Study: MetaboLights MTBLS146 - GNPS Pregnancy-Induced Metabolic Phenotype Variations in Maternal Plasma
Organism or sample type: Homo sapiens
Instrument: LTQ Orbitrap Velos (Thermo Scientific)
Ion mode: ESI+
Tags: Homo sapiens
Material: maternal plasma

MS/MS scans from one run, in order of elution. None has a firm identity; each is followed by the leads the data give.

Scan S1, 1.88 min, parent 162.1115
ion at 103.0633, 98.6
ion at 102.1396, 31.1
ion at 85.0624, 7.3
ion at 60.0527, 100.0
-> Tentative composition C7H16NO3+. This scan alone may not settle the call. Some main peaks are unassigned, so the spectrum may be mixed.

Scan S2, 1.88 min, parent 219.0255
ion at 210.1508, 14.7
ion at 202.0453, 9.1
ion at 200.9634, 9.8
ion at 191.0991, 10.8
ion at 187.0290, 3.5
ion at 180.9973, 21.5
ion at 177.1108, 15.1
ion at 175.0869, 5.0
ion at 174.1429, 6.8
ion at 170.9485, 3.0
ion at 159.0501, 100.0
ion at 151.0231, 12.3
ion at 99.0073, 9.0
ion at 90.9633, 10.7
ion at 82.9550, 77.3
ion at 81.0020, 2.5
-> Likely inorganic or metal-containing ion. This scan alone may not settle the call. (p = 0.78)

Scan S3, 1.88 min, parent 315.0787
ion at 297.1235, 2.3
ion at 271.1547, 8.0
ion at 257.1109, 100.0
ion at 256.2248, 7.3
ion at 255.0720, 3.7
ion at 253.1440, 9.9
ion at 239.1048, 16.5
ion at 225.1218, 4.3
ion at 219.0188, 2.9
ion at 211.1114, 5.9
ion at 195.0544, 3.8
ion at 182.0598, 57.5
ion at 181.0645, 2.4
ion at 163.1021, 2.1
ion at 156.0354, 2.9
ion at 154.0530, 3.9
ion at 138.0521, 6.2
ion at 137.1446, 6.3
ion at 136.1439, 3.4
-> Tentative composition C10H16N2NaO8+. This scan alone may not settle the call. Some main peaks are unassigned, so the spectrum may be mixed.

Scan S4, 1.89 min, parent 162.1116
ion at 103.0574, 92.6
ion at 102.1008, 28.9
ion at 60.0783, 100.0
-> Tentative composition C7H16NO3+. This scan alone may not settle the call. Some main peaks are unassigned, so the spectrum may be mixed.

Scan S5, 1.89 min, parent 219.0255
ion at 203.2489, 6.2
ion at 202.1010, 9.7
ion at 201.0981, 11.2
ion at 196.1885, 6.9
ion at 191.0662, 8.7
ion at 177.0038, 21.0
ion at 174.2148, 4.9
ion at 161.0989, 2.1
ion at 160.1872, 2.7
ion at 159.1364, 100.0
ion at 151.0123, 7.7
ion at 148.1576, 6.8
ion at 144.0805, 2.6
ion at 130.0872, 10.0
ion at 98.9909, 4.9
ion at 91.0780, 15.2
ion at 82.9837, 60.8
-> Likely inorganic or metal-containing ion. This scan alone may not settle the call. (p = 0.78)

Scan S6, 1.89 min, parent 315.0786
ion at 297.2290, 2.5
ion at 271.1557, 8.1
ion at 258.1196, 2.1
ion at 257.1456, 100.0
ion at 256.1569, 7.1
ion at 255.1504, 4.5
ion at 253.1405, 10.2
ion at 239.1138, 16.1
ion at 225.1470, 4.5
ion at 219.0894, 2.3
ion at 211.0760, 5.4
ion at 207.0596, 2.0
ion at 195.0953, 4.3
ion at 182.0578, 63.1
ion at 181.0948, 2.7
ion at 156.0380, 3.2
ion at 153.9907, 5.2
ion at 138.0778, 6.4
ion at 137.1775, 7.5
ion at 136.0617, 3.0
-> Tentative composition C10H16N2NaO8+. This scan alone may not settle the call. Some main peaks are unassigned, so the spectrum may be mixed.

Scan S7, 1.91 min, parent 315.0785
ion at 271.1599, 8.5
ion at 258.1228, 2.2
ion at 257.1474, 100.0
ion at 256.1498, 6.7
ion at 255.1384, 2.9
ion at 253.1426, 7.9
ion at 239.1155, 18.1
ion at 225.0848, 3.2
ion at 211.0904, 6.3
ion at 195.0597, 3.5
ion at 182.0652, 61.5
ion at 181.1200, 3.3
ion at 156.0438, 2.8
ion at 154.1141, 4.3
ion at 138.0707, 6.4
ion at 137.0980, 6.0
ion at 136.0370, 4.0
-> Tentative composition C10H16N2NaO8+. This scan alone may not settle the call. Some main peaks are unassigned, so the spectrum may be mixed.

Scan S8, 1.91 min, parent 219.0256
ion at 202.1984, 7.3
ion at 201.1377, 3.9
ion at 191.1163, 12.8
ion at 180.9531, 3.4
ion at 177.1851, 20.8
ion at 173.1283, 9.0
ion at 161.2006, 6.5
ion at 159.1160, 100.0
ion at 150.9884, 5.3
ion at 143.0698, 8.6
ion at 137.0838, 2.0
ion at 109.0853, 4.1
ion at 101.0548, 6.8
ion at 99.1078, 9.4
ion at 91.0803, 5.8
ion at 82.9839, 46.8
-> Likely inorganic or metal-containing ion. This scan alone may not settle the call. (p = 0.78)

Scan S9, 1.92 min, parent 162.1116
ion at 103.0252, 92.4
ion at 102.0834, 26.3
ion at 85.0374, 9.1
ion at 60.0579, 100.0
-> Tentative composition C7H16NO3+. This scan alone may not settle the call.

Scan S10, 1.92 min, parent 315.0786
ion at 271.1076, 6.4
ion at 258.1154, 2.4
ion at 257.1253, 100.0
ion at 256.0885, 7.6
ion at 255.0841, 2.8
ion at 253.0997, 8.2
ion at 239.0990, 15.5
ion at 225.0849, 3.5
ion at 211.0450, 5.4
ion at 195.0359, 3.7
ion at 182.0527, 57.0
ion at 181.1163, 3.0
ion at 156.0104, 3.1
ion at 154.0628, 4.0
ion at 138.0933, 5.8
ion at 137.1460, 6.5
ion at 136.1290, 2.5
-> The ion is C10H16N2NaO8+. This scan alone may not settle the call. Some main peaks are unassigned, so the spectrum may be mixed.

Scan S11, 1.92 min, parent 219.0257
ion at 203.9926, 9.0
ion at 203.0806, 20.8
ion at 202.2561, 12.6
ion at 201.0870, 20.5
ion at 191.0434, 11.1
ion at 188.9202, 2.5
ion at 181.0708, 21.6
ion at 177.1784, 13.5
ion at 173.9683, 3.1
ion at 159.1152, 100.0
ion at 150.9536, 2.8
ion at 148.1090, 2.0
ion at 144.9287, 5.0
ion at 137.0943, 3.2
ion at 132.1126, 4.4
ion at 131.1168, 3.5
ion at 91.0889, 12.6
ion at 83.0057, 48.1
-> Likely inorganic or metal-containing ion. This scan alone may not settle the call. (p = 0.78)

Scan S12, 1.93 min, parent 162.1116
ion at 103.0386, 100.0 "C4H7O3+ (C3H9N lost)"
ion at 102.0803, 28.8
ion at 85.0161, 7.8
ion at 60.0568, 95.0
-> Tentative composition C7H16NO3+. (p = 0.54)

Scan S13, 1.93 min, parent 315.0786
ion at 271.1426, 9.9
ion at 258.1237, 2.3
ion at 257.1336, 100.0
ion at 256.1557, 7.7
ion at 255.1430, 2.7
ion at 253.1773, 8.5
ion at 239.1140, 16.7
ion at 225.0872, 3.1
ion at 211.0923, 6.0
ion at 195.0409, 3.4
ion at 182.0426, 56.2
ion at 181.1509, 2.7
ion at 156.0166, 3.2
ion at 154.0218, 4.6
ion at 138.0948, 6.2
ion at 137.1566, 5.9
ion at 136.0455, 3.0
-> The ion is C10H16N2NaO8+. This scan alone may not settle the call. Some main peaks are unassigned, so the spectrum may be mixed.

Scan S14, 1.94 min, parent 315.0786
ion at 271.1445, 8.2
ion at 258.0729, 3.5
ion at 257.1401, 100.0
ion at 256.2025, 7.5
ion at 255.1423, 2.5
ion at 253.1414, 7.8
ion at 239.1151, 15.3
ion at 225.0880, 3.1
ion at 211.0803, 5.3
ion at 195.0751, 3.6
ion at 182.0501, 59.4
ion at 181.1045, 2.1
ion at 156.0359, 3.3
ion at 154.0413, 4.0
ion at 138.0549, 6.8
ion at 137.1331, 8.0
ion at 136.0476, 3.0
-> The ion is C10H16N2NaO8+. This scan alone may not settle the call. Some main peaks are unassigned, so the spectrum may be mixed.

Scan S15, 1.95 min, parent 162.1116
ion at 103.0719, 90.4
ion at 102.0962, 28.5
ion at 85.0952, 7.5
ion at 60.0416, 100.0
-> Tentative composition C7H16NO3+. This scan alone may not settle the call. Some main peaks are unassigned, so the spectrum may be mixed.

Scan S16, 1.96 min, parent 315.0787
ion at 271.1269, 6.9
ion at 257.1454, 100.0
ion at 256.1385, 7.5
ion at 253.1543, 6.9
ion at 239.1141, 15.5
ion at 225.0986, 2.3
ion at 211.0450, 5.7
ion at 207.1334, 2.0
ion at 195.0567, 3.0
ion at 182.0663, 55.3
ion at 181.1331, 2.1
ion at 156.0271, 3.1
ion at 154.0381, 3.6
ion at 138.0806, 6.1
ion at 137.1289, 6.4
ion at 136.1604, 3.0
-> The ion is C10H16N2NaO8+. This scan alone may not settle the call. Some main peaks are unassigned, so the spectrum may be mixed.

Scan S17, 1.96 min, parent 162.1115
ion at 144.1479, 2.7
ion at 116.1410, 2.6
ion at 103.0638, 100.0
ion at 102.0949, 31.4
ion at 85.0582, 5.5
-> Tentative composition C7H16NO3+. This scan alone may not settle the call. (p = 0.74)

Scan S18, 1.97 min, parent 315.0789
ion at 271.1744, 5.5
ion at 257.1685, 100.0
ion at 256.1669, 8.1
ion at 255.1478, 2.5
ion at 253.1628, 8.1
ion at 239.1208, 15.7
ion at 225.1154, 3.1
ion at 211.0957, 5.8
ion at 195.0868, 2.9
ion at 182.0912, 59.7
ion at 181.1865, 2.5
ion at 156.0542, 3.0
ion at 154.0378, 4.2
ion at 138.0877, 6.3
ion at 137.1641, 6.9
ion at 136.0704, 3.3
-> The ion is C10H16N2NaO8+. This scan alone may not settle the call. Some main peaks are unassigned, so the spectrum may be mixed.

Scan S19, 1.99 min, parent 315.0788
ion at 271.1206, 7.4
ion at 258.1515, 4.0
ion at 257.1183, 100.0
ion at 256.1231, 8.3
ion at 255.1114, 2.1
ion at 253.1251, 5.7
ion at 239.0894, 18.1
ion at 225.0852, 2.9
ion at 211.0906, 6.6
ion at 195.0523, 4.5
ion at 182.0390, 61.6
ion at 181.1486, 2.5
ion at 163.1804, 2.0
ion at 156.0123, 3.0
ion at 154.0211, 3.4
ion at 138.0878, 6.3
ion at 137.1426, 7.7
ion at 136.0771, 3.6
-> Tentative composition C10H16N2NaO8+. This scan alone may not settle the call. Some main peaks are unassigned, so the spectrum may be mixed.

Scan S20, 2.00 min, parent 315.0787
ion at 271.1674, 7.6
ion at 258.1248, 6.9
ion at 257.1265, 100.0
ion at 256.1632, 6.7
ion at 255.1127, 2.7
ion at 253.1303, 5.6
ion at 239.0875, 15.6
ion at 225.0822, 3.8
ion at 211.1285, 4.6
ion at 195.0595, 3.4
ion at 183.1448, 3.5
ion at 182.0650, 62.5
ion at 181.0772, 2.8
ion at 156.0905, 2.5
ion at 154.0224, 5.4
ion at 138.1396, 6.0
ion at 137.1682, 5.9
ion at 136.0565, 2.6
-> Tentative composition C10H16N2NaO8+. This scan alone may not settle the call. Some main peaks are unassigned, so the spectrum may be mixed.

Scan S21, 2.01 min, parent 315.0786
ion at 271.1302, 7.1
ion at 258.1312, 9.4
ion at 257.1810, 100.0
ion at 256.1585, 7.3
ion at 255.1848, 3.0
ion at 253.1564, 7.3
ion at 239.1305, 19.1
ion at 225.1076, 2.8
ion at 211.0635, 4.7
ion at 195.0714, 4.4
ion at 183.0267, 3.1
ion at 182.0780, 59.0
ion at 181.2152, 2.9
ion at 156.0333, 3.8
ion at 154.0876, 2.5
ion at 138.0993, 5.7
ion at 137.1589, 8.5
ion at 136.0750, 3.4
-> Tentative composition C10H16N2NaO8+. This scan alone may not settle the call. Some main peaks are unassigned, so the spectrum may be mixed.

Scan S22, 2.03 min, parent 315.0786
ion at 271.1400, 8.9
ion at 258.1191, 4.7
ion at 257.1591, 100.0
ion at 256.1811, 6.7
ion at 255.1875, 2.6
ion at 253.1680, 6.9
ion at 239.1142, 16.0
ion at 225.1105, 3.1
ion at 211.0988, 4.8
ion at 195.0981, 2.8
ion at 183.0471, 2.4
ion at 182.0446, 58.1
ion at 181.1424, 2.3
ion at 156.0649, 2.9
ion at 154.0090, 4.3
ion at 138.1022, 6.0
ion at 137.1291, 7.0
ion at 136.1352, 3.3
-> The ion is C10H16N2NaO8+. This scan alone may not settle the call. Some main peaks are unassigned, so the spectrum may be mixed.
